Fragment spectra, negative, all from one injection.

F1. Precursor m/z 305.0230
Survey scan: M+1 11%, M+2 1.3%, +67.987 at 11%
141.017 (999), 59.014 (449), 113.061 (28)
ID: Likely salt cluster ion: C8H12O8Na3-. Confidence 0.97. RT 26.6 min. Collision energy 30.

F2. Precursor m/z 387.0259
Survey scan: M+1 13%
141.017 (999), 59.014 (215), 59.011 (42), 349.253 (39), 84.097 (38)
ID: Likely salt cluster ion: C10H15O10Na4-. Confidence 0.82. RT 26.6 min. Collision energy 30.

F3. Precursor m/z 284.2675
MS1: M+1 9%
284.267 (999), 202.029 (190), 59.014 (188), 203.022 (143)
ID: Tentative composition C18H35O2-. What was isolated is the M+1 isotope of that ion. RT 26.6 min. Collision energy 30.

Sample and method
Source: Caenorhabditis elegans
Mass spectrometer: Thermo Orbitrap ID-X Tribrid
Material: whole worms (day 1 adults)
Medium: NGM plates with OP50, 51 mM NaCl
Method: negative mode lipidomics, C18
Time: day 1 adult
Genotype: wild type
Sample: sample source: C.Elegans tissue
Project: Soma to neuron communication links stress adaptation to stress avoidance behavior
